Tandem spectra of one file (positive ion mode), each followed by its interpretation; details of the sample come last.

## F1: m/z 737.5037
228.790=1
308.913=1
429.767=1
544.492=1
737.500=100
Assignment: Ion formula probably C36H74NaO13+. Another ion of the same compound would help confirm this. It comes off at 9.0 min.

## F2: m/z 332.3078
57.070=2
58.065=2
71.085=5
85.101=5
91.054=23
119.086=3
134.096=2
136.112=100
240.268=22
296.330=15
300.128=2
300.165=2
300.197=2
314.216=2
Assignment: Mass differences fit HCl to 296.330. By mass alone: 91.054 C7H7+. Commonly read as 91.054 (benzyl or tropylium), though other structures fit. Tentative formulas, best first: C20H43ClN+ (65% of fragment height). It comes off at 9.0 min.

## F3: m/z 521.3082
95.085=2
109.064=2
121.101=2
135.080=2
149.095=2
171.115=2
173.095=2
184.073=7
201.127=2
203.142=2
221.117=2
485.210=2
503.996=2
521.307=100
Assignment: By mass alone: 149.095 C10H13O+, 135.080 C9H11O+, 121.101 C9H13+, 109.064 C7H9O+, 95.085 C7H11+. It comes off at 9.0 min.

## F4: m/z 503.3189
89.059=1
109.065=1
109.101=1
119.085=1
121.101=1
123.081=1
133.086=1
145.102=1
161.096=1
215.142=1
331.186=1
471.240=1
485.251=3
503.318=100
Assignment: By mass alone: 119.085 C9H11+, 109.101 C8H13+, 109.065 C7H9O+, 89.059 C4H9O2+. Commonly read as 89.059 (polyethylene glycol unit), though other structures fit. It comes off at 9.1 min.

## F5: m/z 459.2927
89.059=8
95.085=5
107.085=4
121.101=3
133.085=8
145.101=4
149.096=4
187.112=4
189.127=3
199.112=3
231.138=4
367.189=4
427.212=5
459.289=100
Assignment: Likely formula C22H44O8 ([M+Na]+, ion C22H44NaO8+). This scan alone may not settle the call. It comes off at 9.1 min.
Annotated peaks: 89.059 C4H9O2+ | 95.085 C7H11+ | 107.085 C8H11+ | 121.101 C9H13+ | 133.085 C6H13O3+ | 145.101 C11H13+ | 149.096 C10H13O+ | 187.112 C13H15O+ | 189.127 C13H17O+ | 199.112 C14H15O+ | 231.138 C15H19O2+ | 459.289 precursor
Possible structures for C22H44O8 [M+Na]+ (probability): CCCCCCCCCCOCCOCCOCCOCCOCCOCC(=O)O, p=0.22 | none of these, p=0.78

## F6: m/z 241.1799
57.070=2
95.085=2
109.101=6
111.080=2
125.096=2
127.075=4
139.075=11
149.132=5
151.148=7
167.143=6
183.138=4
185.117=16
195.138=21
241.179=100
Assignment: Likely formula C14H24O3 ([M+H]+, ion C14H25O3+). It comes off at 9.1 min.
Annotated peaks: 57.070 C4H9+ loss of C10H16O3 | 95.085 C7H11+ loss of C7H14O3 | 109.101 C8H13+ loss of C6H12O3 | 111.080 C7H11O+ loss of C7H14O2 | 125.096 C8H13O+ loss of C6H12O2 | 127.075 C7H11O2+ loss of C7H14O | 139.075 C8H11O2+ loss of C6H14O | 149.132 C11H17+ loss of C3H8O3 | 151.148 C11H19+ loss of C3H6O3 | 167.143 C11H19O+ loss of C3H6O2 | 183.138 C11H19O2+ loss of C3H6O | 185.117 C10H17O3+ loss of C4H8 | 195.138 C12H19O2+ loss of C2H6O | 241.179 precursor

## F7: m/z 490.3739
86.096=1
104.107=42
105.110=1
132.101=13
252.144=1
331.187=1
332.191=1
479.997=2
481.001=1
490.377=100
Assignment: By mass alone: 132.101 C6H14NO2+, 104.107 C5H14NO+. Commonly read as 104.107 (choline), though other structures fit. Tentative formulas, best first: C26H52NO7+ (71% of fragment height). It comes off at 9.2 min.

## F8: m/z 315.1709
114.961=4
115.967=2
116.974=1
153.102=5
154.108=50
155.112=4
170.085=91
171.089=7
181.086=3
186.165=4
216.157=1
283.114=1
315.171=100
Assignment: By mass alone: 154.108 C6H12N5+, 153.102 C8H13N2O+. It comes off at 9.3 min.

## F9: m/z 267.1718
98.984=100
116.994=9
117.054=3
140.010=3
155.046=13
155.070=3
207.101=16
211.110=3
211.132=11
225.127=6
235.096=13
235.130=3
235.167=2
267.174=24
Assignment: Tentatively Tributyl phosphate, CCCCOP(=O)(OCCCC)OCCCC (C12H27O4P, [M+H]+). Likely class: Organic phosphoric acids and derivatives. It comes off at 9.3 min.
Annotated peaks: 98.984 H4O4P+ loss of C12H24 | 155.046 C4H12O4P+ loss of C8H16
Possible structures for C12H27O4P [M+H]+ (probability): Tributyl phosphate, CCCCOP(=O)(OCCCC)OCCCC, p=0.60 | Triisobutyl phosphate, CC(C)COP(=O)(OCC(C)C)OCC(C)C, p=0.08 | none of these, p=0.32

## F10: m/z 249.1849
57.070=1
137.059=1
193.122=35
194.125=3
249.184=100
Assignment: [M+H]+ of C16H24O2, probably 3',5'-Bis(tert-butyl)-4'-hydroxyacetophenone, CC(=O)c1cc(C(C)(C)C)c(O)c(C(C)(C)C)c1. It comes off at 9.4 min.
Annotated peaks: 193.122 C12H17O2+ loss of C4H8 | 249.184 precursor
Possible structures for C16H24O2 [M+H]+ (probability): 3',5'-Bis(tert-butyl)-4'-hydroxyacetophenone, CC(=O)c1cc(C(C)(C)C)c(O)c(C(C)(C)C)c1, p=0.75 | 1-(3,5-ditert-butyl-2-hydroxyphenyl)ethanone, CC(=O)c1cc(C(C)(C)C)cc(C(C)(C)C)c1O, p=0.03 | 7-tert-butyl-2,2,8-trimethyl-3,4-dihydrochromen-6-ol, Cc1c2c(cc(O)c1C(C)(C)C)CCC(C)(C)O2, p=0.03 | none of these, p=0.19

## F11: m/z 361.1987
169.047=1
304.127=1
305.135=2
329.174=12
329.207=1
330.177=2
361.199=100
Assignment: The ion is C19H30NaO5+. Another ion of the same compound would help confirm this. It comes off at 9.4 min.

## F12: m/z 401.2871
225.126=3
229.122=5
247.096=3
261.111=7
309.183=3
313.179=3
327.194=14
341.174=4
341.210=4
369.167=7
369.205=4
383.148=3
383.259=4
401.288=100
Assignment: The ion is C20H42NaO6+. Another ion of the same compound would help confirm this. It comes off at 9.5 min.

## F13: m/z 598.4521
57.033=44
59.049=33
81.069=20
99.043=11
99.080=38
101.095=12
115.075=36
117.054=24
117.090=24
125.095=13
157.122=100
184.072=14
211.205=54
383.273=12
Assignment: Likely formula C30H60O10 ([M+NH4]+, ion C30H64NO10+). This scan alone may not settle the call. It comes off at 9.5 min.
Annotated peaks: 57.033 C3H5O+ | 59.049 C3H7O+ | 81.069 C6H9+ | 99.043 C5H7O2+ | 99.080 C6H11O+ | 101.095 C6H13O+ | 115.075 C6H11O2+ | 117.054 C5H9O3+ | 117.090 C6H13O2+ | 125.095 C8H13O+ | 157.122 C9H17O2+ | 184.072 C9H12O4+• | 211.205 C14H27O+
Possible structures for C30H60O10 [M+NH4]+ (probability): C=CCOCC(C)OCC(C)OCC(C)OCC(C)OCC(C)OCC(C)OCC(C)OCC(C)OCC(C)O (in silico), p=0.07 | C=CCOC(C)COC(C)COC(C)COC(C)COC(C)COC(C)COC(C)COC(C)COC(C)CO (in silico), p=0.04 | none of these, p=0.89

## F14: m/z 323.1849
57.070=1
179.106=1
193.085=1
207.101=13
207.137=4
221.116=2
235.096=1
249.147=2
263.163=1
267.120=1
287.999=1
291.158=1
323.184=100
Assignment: Likely formula C18H26O5 ([M+H]+, ion C18H27O5+). It comes off at 9.5 min.
Annotated peaks: 57.070 C4H9+ | 179.106 C11H15O2+ loss of C7H12O3 | 193.085 C11H13O3+ loss of C7H14O2 | 207.101 C12H15O3+ loss of C6H12O2 | 207.137 C13H19O2+ loss of C5H8O3 | 221.116 C13H17O3+ loss of C5H10O2 | 235.096 C13H15O4+ loss of C5H12O | 249.147 C15H21O3+ loss of C3H6O2 | 263.163 C16H23O3+ loss of C2H4O2 | 291.158 C17H23O4+ loss of CH4O | 323.184 precursor
Possible structures for C18H26O5 [M+H]+ (probability): methyl 5-acetyl-2,4-dibutoxybenzoate, CCCCOc1cc(OCCCC)c(C(=O)OC)cc1C(C)=O, p=0.14 | 6-O-(4-methoxyphenyl) 1-O-pentyl hexanedioate, CCCCCOC(=O)CCCCC(=O)Oc1ccc(OC)cc1, p=0.05 | Nigrospin C, Cc1c(O)cc(O)c2c1C(C)C(C)OC2CC(=O)CC(C)(C)O, p=0.05 | none of these, p=0.76

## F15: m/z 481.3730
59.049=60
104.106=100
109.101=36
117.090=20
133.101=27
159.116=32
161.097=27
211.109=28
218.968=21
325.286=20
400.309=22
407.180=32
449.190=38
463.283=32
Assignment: The ion is C25H53O8+. This scan alone may not settle the call. It comes off at 9.5 min.

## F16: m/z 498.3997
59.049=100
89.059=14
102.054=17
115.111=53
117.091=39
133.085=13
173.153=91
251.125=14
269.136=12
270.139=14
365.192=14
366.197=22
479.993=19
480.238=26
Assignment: Likely formula C25H52O8 ([M+NH4]+, ion C25H56NO8+). Likely class: Organooxygen compounds. This scan alone may not settle the call. It comes off at 9.5 min.
Annotated peaks: 59.049 C3H7O+ | 89.059 C4H9O2+ | 115.111 C7H15O+ | 117.091 C6H13O2+ | 133.085 C6H13O3+ | 173.153 C10H21O2+
Possible structures for C25H52O8 [M+NH4]+ (probability): CCCCOCC(C)OCC(C)OCC(C)OCC(C)OCC(C)OCC(C)OCC(C)O, p=0.34 | CCCCOC(C)COC(C)COC(C)COC(C)COC(C)COC(C)COC(C)CO, p=0.06 | CC(C)COC(C)COC(C)COC(C)COC(C)COC(C)COC(C)COC(C)CO, p=0.04 | CCC(C)OCC(C)OCC(C)OCC(C)OCC(C)OCC(C)OCC(C)OCC(C)O, p=0.03 | none of these, p=0.53

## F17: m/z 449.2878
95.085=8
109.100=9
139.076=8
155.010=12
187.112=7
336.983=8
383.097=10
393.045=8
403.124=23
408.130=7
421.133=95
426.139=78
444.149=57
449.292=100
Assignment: By mass alone: 109.100 C8H13+, 95.085 C7H11+. It comes off at 9.6 min.

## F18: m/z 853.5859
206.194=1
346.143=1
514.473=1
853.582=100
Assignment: The ion is C42H86NaO15+. Another ion of the same compound would help confirm this. It comes off at 9.6 min.

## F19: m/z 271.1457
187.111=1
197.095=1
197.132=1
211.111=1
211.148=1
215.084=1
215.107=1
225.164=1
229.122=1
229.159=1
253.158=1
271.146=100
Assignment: Likely calcium adduct ion: CaC13H24N2Na+. It comes off at 9.7 min.

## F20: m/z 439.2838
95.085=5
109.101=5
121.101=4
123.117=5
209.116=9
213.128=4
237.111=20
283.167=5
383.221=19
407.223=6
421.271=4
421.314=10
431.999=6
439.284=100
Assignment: Ion formula probably C28H39O4+. It comes off at 9.7 min.
Annotated peaks: 95.085 C7H11+ | 109.101 C8H13+ | 121.101 C9H13+ | 123.117 C9H15+ | 209.116 C12H17O3+ | 237.111 C13H17O4+ | 283.167 C19H23O2+ loss of C9H16O2 | 383.221 C24H31O4+ loss of C4H8 | 421.271 C28H37O3+ loss of H2O | 439.284 precursor

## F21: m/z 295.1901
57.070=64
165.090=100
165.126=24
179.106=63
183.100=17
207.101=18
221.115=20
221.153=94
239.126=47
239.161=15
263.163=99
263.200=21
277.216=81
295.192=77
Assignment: Likely formula C17H26O4 ([M+H]+, ion C17H27O4+). It comes off at 9.8 min.
Annotated peaks: 57.070 C4H9+ | 165.090 C10H13O2+ loss of C7H14O2 | 165.126 C11H17O+ loss of C6H10O3 | 179.106 C11H15O2+ loss of C6H12O2 | 183.100 C10H15O3+ loss of C7H12O | 207.101 C12H15O3+ loss of C5H12O | 221.115 C13H17O3+ loss of C4H10O | 221.153 C14H21O2+ loss of C3H6O2 | 239.126 C13H19O4+ loss of C4H8 | 263.163 C16H23O3+ loss of CH4O | 295.192 precursor

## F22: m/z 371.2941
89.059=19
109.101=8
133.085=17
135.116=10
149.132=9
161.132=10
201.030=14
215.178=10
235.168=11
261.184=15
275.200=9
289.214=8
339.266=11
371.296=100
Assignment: Mass differences fit CH4O to 339.266. By mass alone: 161.132 C12H17+, 149.132 C11H17+, 135.116 C10H15+, 133.085 C6H13O3+, 109.101 C8H13+, 89.059 C4H9O2+. Commonly read as 133.085 (polyethylene glycol unit), 89.059 (polyethylene glycol unit), though other structures fit. It comes off at 9.9 min.

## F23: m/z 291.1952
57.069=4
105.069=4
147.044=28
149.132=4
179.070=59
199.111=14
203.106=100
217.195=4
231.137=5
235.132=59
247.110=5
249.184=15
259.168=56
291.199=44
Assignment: Tentatively COC(=O)C=Cc1cc(C(C)(C)C)c(O)c(C(C)(C)C)c1 (C18H26O3, [M+H]+). It comes off at 10.0 min.
Annotated peaks: 57.069 C4H9+ | 105.069 C8H9+ loss of C10H18O3 | 147.044 C9H7O2+ loss of C9H20O | 179.070 C10H11O3+ loss of C8H16 | 203.106 C13H15O2+ loss of C5H12O | 231.137 C15H19O2+ loss of C3H8O | 235.132 C14H19O3+ loss of C4H8 | 249.184 C16H25O2+ loss of C2H2O | 259.168 C17H23O2+ loss of CH4O
Possible structures for C18H26O3 [M+H]+ (probability): COC(=O)C=Cc1cc(C(C)(C)C)c(O)c(C(C)(C)C)c1, p=0.56 | COC(=O)C=Cc1cc(C(C)(C)C)cc(C(C)(C)C)c1O, p=0.09 | none of these, p=0.35

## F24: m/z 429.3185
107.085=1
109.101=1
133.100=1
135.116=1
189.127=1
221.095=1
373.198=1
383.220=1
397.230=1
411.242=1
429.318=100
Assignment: Ion formula probably C22H46NaO6+. Another ion of the same compound would help confirm this. It comes off at 10.0 min.

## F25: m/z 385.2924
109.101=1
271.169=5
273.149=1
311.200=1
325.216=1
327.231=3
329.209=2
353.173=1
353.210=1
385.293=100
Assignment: The ion is C20H42NaO5+. Another ion of the same compound would help confirm this. It comes off at 10.0 min.

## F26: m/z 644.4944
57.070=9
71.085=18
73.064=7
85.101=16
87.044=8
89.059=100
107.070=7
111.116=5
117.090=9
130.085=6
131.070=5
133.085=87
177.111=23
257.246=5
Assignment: Tentatively CCCCCCCCCCCCOCCOCCOCCOCCOCCOCCOCCOCCOCCOCCO or a related isomer (C32H66O11, [M+NH4]+). Likely class: Organooxygen compounds. It comes off at 10.1 min.
Annotated peaks: 57.070 C4H9+ | 71.085 C5H11+ | 73.064 C4H9O+ | 85.101 C6H13+ | 87.044 C4H7O2+ | 89.059 C4H9O2+ | 107.070 C4H11O3+ | 111.116 C8H15+ | 117.090 C6H13O2+ | 131.070 C6H11O3+ | 133.085 C6H13O3+ | 177.111 C8H17O4+ | 257.246 C16H33O2+
Possible structures for C32H66O11 [M+NH4]+ (probability): CCCCCCCCCCCCOCCOCCOCCOCCOCCOCCOCCOCCOCCOCCO, p=0.52 | none of these, p=0.48

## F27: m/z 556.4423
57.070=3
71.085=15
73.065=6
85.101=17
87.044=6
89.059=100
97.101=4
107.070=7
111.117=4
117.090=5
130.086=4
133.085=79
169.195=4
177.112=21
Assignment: Tentatively Octaethylene glycol monododecyl ether, CCCCCCCCCCCCOCCOCCOCCOCCOCCOCCOCCOCCO or a related isomer (C28H58O9, [M+NH4]+). Likely class: Organooxygen compounds. It comes off at 10.1 min.
Annotated peaks: 71.085 C5H11+ | 73.065 C4H9O+ | 85.101 C6H13+ | 87.044 C4H7O2+ | 89.059 C4H9O2+ | 97.101 C7H13+ | 107.070 C4H11O3+ | 111.117 C8H15+ | 117.090 C6H13O2+ | 133.085 C6H13O3+ | 169.195 C12H25+ | 177.112 C8H17O4+
Possible structures for C28H58O9 [M+NH4]+ (probability): Octaethylene glycol monododecyl ether, CCCCCCCCCCCCOCCOCCOCCOCCOCCOCCOCCOCCO, p=0.56 | none of these, p=0.44

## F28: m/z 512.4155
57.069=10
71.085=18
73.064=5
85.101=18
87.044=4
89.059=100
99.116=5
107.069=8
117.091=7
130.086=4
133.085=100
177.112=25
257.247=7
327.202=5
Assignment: Tentatively Dodecylheptaglycol, CCCCCCCCCCCCOCCOCCOCCOCCOCCOCCOCCO or a related isomer (C26H54O8, [M+NH4]+). Likely class: Organooxygen compounds. It comes off at 10.1 min.
Annotated peaks: 57.069 C4H9+ | 71.085 C5H11+ | 73.064 C4H9O+ | 85.101 C6H13+ | 89.059 C4H9O2+ | 99.116 C7H15+ | 107.069 C4H11O3+ | 117.091 C6H13O2+ | 133.085 C6H13O3+ | 177.112 C8H17O4+
Possible structures for C26H54O8 [M+NH4]+ (probability): Dodecylheptaglycol, CCCCCCCCCCCCOCCOCCOCCOCCOCCOCCOCCO, p=0.68 | none of these, p=0.32

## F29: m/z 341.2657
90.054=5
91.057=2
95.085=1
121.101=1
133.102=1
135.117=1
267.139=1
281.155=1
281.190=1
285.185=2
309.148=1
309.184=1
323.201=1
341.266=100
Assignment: The ion is C18H38NaO4+. Another ion of the same compound would help confirm this. It comes off at 10.2 min.

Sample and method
Source given for the study: environmental samples
Mass spectrometer: LTQ Orbitrap Elite
Material: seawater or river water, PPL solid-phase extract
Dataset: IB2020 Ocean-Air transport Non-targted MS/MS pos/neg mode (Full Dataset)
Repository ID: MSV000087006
